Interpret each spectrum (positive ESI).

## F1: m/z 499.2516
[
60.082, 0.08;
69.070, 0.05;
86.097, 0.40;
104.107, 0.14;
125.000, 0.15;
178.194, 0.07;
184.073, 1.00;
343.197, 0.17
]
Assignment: Low-mass fragments fit 104.107 C5H14NO+, 86.097 C5H12N+, 69.070 C5H9+, 60.082 C3H10N+. No formula scored well. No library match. RT 15.6 min.

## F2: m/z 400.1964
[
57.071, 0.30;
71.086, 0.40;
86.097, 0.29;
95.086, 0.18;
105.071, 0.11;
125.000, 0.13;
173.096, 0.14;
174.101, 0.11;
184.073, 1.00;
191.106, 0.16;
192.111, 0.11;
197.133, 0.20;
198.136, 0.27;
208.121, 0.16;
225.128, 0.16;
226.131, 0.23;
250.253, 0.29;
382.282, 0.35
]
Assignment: Low-mass fragments fit 95.086 C7H11+, 86.097 C5H12N+, 71.086 C5H11+. No formula scored well. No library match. RT 15.6 min.

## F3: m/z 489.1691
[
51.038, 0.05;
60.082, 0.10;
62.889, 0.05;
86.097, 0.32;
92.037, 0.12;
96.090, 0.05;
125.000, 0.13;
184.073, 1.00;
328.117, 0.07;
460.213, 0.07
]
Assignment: Low-mass fragments fit 86.097 C5H12N+, 60.082 C3H10N+. Candidate ion formulas, none certain: C18H30N2NaO12+ (score 0.13, explains 75%). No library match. RT 15.6 min.

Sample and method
Source: Caenorhabditis elegans
Mass spectrometer: Q Exactive HF
Preparation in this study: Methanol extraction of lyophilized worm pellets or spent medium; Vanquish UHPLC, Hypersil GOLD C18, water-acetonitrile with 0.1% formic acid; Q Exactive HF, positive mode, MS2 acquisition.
Sample metadata: material: worm body (endo-metabolome); genotype: wild type (N2); method: MS2 acquisition: prm
Study: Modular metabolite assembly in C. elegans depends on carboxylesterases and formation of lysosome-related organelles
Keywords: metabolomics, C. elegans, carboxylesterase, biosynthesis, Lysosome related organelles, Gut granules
